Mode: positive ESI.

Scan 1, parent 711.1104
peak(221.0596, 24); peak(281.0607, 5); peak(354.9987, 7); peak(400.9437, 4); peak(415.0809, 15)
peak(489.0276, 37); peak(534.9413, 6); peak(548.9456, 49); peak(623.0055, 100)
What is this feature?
Reads as siloxane background ion. A better scan would help confirm this. tR 20.1 min.

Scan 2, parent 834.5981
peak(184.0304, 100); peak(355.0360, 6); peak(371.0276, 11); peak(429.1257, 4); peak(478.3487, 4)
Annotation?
Probably PC 40:6, C48H84NO8P, as [M+H]+. A better scan would help confirm this. tR 20.3 min.

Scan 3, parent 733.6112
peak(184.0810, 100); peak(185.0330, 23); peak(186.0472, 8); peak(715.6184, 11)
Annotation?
Ion formula probably C42H86O7P+. A better scan would help confirm this. Much of the strong signal is not assigned to this ion. tR 20.3 min.

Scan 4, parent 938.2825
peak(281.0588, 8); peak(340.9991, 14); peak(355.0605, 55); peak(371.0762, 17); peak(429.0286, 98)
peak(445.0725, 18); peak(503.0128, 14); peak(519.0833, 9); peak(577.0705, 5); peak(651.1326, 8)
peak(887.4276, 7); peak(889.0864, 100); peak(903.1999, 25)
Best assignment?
Reads as siloxane background ion. A better scan would help confirm this. tR 20.3 min.

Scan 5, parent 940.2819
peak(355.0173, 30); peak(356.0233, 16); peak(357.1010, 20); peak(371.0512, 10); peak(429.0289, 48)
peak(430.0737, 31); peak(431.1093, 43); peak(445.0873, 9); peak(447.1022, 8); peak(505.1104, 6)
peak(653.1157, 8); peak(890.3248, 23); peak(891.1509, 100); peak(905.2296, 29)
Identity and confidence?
Reads as siloxane background ion. A better scan would help confirm this. tR 20.3 min.

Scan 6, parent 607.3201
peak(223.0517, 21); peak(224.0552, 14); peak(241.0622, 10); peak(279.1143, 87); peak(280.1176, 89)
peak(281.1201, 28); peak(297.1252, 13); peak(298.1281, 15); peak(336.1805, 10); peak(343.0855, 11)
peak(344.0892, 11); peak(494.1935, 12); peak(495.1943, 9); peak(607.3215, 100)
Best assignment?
Ion formula probably C33H51O6P2+. The selected precursor is its M+2 isotope peak. tR 20.3 min.

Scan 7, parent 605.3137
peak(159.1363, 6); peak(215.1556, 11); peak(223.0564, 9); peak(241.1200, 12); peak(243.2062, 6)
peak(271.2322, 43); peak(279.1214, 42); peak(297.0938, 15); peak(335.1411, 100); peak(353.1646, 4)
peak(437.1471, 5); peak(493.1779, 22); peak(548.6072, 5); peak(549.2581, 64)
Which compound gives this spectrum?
Ion formula C33H51O6P2+; adduct and structure open. A better scan would help confirm this. tR 20.4 min.

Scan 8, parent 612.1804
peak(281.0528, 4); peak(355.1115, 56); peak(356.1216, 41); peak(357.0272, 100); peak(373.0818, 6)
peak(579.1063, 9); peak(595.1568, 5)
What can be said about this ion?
Reads as siloxane background ion. A better scan would help confirm this. tR 20.4 min.

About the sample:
MS platform: LTQ Velos ETD
Sample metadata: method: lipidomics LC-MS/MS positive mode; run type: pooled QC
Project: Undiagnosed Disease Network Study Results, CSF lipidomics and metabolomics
